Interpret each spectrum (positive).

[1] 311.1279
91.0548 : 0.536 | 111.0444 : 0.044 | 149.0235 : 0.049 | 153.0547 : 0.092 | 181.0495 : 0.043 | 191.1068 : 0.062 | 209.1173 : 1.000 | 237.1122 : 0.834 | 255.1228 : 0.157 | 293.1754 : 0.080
Tentative composition C19H19O4+. Elutes at 9.3 min.

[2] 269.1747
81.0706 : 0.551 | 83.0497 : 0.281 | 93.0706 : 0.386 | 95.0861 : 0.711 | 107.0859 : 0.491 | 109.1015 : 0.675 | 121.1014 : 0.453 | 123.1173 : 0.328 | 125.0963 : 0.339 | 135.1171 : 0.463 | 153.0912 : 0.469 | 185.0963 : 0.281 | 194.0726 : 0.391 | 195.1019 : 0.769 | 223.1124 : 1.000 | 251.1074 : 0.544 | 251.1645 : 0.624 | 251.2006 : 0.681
Composition C15H25O4+; not identified further. Elutes at 9.4 min.

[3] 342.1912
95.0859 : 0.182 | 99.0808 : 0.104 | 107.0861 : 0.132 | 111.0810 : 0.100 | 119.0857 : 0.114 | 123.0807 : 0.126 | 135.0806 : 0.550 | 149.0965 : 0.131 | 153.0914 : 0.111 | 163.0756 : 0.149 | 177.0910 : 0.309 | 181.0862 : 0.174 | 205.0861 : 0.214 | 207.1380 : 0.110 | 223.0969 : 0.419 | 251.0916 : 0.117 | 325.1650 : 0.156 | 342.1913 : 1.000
C17H28NO6+; most likely C17H24O6 as [M+NH4]+. No structure assigned. Elutes at 9.4 min.

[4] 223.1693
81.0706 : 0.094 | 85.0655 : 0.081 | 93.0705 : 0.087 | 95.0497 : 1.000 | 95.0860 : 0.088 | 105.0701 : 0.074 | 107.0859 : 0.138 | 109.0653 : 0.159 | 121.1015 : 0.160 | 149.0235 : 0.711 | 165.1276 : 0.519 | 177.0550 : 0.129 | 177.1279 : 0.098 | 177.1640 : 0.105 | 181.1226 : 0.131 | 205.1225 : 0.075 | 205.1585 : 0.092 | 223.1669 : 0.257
C14H23O2+; most likely C14H22O2 as [M+H]+. No structure assigned. Elutes at 9.4 min.

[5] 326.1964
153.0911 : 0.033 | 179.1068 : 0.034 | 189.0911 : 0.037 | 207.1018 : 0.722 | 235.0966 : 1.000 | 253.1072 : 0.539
C17H28NO5+; most likely C17H24O5 as [M+NH4]+. No structure assigned. Elutes at 9.5 min.

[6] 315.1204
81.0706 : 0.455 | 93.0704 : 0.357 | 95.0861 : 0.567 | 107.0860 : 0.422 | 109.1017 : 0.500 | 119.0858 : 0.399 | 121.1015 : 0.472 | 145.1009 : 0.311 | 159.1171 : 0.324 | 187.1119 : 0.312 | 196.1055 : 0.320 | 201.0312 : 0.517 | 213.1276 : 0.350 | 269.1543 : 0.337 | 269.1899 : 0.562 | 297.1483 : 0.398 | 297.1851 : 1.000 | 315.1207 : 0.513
Composition C16H20NaO5+; not identified further. This ion alone may not settle the call. Elutes at 9.6 min.

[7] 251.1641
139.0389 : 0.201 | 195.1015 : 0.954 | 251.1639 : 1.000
[M+H]+ of C15H22O3; best candidate, uncertain: 3,5-Di-Tert-Butyl-4-Hydroxybenzoic Acid, CC(C)(C)c1cc(C(=O)O)cc(C(C)(C)C)c1O. Likely class: Benzene and substituted derivatives. Elutes at 9.7 min.
Possible structures for C15H22O3 [M+H]+ (probability): 3,5-Di-Tert-Butyl-4-Hydroxybenzoic Acid, CC(C)(C)c1cc(C(=O)O)cc(C(C)(C)C)c1O: 0.57; other: 0.43

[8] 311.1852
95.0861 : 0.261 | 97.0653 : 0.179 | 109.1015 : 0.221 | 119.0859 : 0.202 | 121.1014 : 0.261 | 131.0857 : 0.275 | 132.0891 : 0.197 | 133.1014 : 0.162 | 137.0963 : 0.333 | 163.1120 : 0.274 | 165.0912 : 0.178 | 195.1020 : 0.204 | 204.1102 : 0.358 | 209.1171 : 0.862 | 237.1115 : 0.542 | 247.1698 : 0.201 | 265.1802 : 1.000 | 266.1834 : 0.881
C17H27O5+; most likely C17H26O5 as [M+H]+. No structure assigned. Elutes at 9.8 min.

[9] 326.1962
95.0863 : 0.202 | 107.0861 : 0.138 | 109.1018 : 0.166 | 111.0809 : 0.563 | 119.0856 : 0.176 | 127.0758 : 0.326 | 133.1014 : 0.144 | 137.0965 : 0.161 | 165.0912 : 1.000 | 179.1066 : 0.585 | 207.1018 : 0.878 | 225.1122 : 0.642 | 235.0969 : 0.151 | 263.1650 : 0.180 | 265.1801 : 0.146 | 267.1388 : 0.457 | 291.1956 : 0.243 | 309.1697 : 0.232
C17H28NO5+; most likely C17H24O5 as [M+NH4]+. No structure assigned. Elutes at 9.9 min.
Possible structures for C17H24O5 [M+NH4]+ (probability): CC(=O)C1(O)C(O)=C(C(=O)CC(C)C)C(=O)C1CC=C(C)C: 0.15; other: 0.85

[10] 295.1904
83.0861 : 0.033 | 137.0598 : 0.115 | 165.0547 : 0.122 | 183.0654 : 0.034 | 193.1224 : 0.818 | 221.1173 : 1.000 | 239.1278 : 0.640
C17H27O4+; most likely C17H26O4 as [M+H]+. No structure assigned. Elutes at 9.9 min.

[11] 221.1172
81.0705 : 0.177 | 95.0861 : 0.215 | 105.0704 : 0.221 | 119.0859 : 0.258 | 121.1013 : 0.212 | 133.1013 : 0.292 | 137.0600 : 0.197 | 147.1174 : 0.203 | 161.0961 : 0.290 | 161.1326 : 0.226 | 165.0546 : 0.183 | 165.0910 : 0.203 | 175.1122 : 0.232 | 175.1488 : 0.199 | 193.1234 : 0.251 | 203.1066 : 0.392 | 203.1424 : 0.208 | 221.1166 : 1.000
C13H17O3+; most likely C13H16O3 as [M+H]+. No structure assigned. Elutes at 9.9 min.

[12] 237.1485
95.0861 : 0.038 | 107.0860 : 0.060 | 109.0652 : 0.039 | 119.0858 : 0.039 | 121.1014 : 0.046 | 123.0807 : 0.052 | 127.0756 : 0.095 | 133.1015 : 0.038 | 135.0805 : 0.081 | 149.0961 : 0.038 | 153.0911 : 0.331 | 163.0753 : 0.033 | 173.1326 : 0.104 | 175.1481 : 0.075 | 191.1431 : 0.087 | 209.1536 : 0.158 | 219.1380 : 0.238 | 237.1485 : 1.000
C14H21O3+; most likely C14H20O3 as [M+H]+. No structure assigned. Elutes at 9.9 min.

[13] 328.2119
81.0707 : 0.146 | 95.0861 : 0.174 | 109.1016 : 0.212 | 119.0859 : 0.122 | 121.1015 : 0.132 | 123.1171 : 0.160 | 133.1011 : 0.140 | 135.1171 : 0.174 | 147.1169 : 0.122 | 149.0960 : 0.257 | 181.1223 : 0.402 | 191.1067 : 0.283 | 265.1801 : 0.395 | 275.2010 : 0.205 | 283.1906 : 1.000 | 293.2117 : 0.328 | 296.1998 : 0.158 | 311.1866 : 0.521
C17H30NO5+; most likely C17H26O5 as [M+NH4]+. No structure assigned. Elutes at 10.0 min.

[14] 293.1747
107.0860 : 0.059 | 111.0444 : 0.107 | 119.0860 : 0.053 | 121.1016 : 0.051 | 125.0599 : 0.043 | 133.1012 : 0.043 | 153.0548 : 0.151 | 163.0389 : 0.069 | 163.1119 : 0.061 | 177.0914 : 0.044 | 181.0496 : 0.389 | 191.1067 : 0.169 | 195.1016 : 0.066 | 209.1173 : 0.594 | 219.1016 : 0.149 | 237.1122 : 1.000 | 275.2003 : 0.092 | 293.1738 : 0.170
C17H25O4+; most likely C17H24O4 as [M+H]+. No structure assigned. Elutes at 10.1 min.

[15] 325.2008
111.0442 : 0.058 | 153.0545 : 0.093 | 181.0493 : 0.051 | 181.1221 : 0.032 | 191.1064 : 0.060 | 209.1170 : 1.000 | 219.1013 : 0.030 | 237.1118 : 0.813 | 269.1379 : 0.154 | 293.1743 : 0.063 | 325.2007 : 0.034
C18H29O5+; most likely C18H28O5 as [M+H]+. No structure assigned. Elutes at 10.1 min.

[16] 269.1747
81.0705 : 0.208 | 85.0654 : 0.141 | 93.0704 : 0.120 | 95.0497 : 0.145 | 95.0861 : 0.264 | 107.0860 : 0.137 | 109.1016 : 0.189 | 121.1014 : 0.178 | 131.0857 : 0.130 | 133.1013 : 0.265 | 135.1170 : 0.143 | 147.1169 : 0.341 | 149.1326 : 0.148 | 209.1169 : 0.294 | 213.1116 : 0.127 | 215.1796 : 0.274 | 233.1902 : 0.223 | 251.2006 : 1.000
Tentative composition C15H25O4+. Elutes at 10.1 min.

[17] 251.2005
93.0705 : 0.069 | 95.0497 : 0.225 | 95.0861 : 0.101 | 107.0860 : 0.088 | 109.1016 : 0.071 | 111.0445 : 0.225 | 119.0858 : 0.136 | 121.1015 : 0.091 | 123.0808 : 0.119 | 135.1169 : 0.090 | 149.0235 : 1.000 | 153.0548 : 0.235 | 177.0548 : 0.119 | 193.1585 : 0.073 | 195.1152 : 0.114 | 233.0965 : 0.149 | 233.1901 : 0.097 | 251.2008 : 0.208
Composition C16H27O2+; not identified further. This scan alone may not settle the call. Elutes at 10.1 min.

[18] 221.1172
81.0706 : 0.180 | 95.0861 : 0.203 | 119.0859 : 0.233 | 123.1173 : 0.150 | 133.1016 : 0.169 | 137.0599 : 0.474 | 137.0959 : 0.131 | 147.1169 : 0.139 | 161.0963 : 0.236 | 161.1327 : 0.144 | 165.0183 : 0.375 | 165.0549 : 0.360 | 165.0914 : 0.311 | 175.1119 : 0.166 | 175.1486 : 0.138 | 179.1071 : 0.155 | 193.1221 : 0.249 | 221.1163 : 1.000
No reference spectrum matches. No formula scored well. Precursor loses CO to 193.1221, CH2O2 to 175.1119, C4H8 to 165.0549, C2H4O2 to 161.0963. Fragments with one fitting formula: 161.0963 C11H13O+, 119.0859 C9H11+, 95.0861 C7H11+. Elutes at 10.2 min.

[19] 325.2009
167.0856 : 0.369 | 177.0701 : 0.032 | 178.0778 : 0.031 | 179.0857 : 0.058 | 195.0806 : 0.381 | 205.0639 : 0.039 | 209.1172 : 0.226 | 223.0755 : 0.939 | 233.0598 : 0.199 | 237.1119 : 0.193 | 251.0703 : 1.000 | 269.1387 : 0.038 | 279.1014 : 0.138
Tentative composition C18H29O5+. This scan alone may not settle the call. Some main peaks are unassigned, so the spectrum may be mixed. Elutes at 10.2 min.

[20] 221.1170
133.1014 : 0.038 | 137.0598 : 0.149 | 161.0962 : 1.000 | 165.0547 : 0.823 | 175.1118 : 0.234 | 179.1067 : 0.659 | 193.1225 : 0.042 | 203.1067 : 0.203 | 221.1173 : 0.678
C13H17O3+; most likely C13H16O3 as [M+H]+. No structure assigned. Elutes at 10.3 min.
Possible structures for C13H16O3 [M+H]+ (probability): CC(=O)C=CC12OC1(C)C=CC(=O)C2(C)C: 0.29; 7-tert-butyl-1-oxaspiro[4.5]deca-6,9-diene-2,8-dione, CC(C)(C)C1=CC2(C=CC1=O)CCC(=O)O2: 0.05; other: 0.66

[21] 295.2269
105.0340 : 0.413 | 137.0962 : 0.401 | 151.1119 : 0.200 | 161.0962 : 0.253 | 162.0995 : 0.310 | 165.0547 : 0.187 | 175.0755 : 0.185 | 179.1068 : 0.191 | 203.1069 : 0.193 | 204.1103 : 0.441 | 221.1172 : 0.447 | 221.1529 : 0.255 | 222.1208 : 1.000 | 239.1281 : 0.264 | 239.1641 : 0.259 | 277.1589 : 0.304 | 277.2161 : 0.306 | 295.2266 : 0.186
C18H31O3+; most likely C18H30O3 as [M+H]+. No structure assigned. Elutes at 10.5 min.

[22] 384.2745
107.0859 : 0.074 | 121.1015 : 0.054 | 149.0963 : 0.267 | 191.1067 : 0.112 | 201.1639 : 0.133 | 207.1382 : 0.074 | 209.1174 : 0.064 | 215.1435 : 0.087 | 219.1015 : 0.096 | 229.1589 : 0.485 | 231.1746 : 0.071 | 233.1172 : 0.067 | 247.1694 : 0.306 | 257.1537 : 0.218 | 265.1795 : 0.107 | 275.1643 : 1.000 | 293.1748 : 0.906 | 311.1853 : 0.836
C21H38NO5+; most likely C21H34O5 as [M+NH4]+. No structure assigned. Some main peaks are unassigned, so the spectrum may be mixed. Elutes at 10.6 min.

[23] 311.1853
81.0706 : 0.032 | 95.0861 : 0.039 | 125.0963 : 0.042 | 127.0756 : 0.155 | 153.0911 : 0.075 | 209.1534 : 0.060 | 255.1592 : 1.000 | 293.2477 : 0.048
C17H27O5+; most likely C17H26O5 as [M+H]+. No structure assigned. This scan alone may not settle the call. Elutes at 10.6 min.

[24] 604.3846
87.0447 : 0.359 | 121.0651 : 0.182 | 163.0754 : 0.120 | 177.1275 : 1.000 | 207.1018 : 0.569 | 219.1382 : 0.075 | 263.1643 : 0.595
[M+NH4]+ of C34H50O8, probably Cc1cc(CCC(=O)OCCOCCOCCOC(=O)CCc2cc(C)c(O)c(C(C)(C)C)c2)cc(C(C)(C)C)c1O. Likely class: Benzene and substituted derivatives. Elutes at 10.7 min.
Possible structures for C34H50O8 [M+NH4]+ (probability): Cc1cc(CCC(=O)OCCOCCOCCOC(=O)CCc2cc(C)c(O)c(C(C)(C)C)c2)cc(C(C)(C)C)c1O: 0.85; other: 0.15

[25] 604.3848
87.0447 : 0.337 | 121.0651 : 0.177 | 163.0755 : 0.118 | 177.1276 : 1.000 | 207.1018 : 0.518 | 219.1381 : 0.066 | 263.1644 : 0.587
[M+NH4]+ of C34H50O8, probably Cc1cc(CCC(=O)OCCOCCOCCOC(=O)CCc2cc(C)c(O)c(C(C)(C)C)c2)cc(C(C)(C)C)c1O. Likely class: Benzene and substituted derivatives. Elutes at 10.8 min.
Possible structures for C34H50O8 [M+NH4]+ (probability): Cc1cc(CCC(=O)OCCOCCOCCOC(=O)CCc2cc(C)c(O)c(C(C)(C)C)c2)cc(C(C)(C)C)c1O: 0.85; other: 0.15

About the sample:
Source given for the study: environmental samples
Mass spectrometer: Q Exactive
Preparation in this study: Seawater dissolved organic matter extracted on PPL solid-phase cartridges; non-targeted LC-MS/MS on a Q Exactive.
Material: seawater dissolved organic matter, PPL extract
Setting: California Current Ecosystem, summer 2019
Extract: PPL solid-phase extraction
Project: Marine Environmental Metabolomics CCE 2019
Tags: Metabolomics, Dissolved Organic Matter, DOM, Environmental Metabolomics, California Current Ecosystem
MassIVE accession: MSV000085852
